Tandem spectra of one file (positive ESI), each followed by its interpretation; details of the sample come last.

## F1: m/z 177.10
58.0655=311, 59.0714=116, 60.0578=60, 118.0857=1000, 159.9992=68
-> Reads as inorganic or metal-containing ion. A better scan would help confirm this. (p = 0.78). Retention time: 1.1 min.

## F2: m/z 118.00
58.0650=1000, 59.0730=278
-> Reads as inorganic or metal-containing ion. A better scan would help confirm this. (p = 0.78). Retention time: 1.1 min.

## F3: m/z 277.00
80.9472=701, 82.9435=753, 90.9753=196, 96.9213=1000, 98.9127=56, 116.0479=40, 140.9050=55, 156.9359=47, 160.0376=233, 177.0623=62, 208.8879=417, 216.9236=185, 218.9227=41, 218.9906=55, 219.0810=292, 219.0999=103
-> Reads as inorganic or metal-containing ion. (p = 0.80). Retention time: 1.1 min.

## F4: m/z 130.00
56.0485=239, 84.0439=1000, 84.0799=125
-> Reads as inorganic or metal-containing ion. A better scan would help confirm this. (p = 0.78). Retention time: 1.1 min.

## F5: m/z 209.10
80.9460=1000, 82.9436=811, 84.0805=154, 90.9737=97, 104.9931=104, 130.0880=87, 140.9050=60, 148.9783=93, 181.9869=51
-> Reads as inorganic or metal-containing ion. (p = 0.80). Retention time: 1.1 min.

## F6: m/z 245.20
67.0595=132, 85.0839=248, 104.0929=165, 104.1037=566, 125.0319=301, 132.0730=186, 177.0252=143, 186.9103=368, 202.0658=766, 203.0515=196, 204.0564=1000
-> Reads as inorganic or metal-containing ion. A better scan would help confirm this. (p = 0.78). Retention time: 1.1 min.

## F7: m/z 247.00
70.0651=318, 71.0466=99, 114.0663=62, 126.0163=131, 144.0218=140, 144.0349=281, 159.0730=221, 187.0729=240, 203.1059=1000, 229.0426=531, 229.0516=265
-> Reads as inorganic or metal-containing ion. A better scan would help confirm this. (p = 0.78). Retention time: 1.1 min.

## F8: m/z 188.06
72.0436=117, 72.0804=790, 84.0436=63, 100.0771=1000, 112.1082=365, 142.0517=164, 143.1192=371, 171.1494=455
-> Reads as inorganic or metal-containing ion. A better scan would help confirm this. (p = 0.78). Retention time: 1.1 min.

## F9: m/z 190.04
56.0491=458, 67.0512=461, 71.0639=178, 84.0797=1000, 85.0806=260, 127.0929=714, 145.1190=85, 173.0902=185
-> Reads as inorganic or metal-containing ion. A better scan would help confirm this. (p = 0.78). Retention time: 1.1 min.

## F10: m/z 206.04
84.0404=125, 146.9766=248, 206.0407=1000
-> Reads as inorganic or metal-containing ion. A better scan would help confirm this. (p = 0.78). Retention time: 1.1 min.

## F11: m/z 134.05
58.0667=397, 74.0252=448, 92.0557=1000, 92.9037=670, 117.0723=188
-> Reads as inorganic or metal-containing ion. A better scan would help confirm this. (p = 0.78). Retention time: 1.1 min.

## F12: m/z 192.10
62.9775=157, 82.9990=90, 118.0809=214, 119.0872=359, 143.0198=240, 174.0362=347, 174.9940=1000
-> Reads as inorganic or metal-containing ion. A better scan would help confirm this. (p = 0.78). Retention time: 1.1 min.

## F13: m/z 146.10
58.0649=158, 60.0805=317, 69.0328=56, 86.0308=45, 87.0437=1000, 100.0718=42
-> Reads as inorganic or metal-containing ion. A better scan would help confirm this. (p = 0.78). Retention time: 1.1 min.

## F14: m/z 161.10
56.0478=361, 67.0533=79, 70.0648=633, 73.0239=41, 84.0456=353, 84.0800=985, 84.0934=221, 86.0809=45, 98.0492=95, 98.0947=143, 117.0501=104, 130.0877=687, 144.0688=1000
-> Reads as inorganic or metal-containing ion. A better scan would help confirm this. (p = 0.78). Retention time: 1.1 min.

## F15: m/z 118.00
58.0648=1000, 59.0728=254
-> Reads as inorganic or metal-containing ion. A better scan would help confirm this. (p = 0.78). Retention time: 1.1 min.

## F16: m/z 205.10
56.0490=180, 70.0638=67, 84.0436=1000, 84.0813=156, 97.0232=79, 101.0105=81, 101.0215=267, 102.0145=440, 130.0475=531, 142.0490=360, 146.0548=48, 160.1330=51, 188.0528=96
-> Reads as inorganic or metal-containing ion. A better scan would help confirm this. (p = 0.78). Retention time: 1.1 min.

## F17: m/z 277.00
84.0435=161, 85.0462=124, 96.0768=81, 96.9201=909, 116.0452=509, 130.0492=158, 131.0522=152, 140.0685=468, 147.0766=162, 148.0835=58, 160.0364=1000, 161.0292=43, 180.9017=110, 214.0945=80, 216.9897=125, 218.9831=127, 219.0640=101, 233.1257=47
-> Reads as inorganic or metal-containing ion. A better scan would help confirm this. (p = 0.78). Retention time: 1.1 min.

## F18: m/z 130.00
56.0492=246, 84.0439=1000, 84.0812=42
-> Reads as inorganic or metal-containing ion. A better scan would help confirm this. (p = 0.78). Retention time: 1.1 min.

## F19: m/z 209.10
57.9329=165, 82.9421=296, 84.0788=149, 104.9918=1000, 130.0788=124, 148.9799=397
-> Reads as inorganic or metal-containing ion. A better scan would help confirm this. (p = 0.78). Retention time: 1.1 min.

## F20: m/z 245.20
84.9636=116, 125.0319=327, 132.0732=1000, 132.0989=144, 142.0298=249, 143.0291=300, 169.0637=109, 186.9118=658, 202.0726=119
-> Reads as inorganic or metal-containing ion. A better scan would help confirm this. (p = 0.78). Retention time: 1.1 min.

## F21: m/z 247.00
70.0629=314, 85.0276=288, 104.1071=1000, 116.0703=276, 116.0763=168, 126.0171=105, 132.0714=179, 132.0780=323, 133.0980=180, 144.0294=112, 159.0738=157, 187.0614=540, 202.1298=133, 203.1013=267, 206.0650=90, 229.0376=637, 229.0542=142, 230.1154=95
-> Reads as inorganic or metal-containing ion. A better scan would help confirm this. (p = 0.78). Retention time: 1.1 min.

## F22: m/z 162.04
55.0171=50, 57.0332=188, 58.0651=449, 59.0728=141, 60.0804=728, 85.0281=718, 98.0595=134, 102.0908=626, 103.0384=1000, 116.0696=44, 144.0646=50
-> By mass alone: 85.0281 C4H5O2+, 58.0651 C3H8N+, 57.0332 C3H5O+. No formula scored well. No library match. Retention time: 1.1 min.

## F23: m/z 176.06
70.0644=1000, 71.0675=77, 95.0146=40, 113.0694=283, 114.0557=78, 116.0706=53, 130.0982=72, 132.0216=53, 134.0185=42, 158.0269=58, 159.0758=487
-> Reads as inorganic or metal-containing ion. A better scan would help confirm this. (p = 0.78). Retention time: 1.1 min.

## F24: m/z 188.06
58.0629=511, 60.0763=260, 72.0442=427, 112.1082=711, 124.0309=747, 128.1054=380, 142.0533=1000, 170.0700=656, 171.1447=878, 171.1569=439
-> Reads as inorganic or metal-containing ion. A better scan would help confirm this. (p = 0.78). Retention time: 1.1 min.

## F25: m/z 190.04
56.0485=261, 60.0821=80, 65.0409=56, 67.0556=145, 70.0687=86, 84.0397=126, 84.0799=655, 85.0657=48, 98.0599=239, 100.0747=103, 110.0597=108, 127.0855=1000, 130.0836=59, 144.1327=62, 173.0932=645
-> Reads as inorganic or metal-containing ion. A better scan would help confirm this. (p = 0.78). Retention time: 1.1 min.

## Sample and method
Organism: Mus musculus
MS platform: ABI Sciex 5600 TripleTOF
Treatment: untreated control
Material: serum
Genotype: wild type
Run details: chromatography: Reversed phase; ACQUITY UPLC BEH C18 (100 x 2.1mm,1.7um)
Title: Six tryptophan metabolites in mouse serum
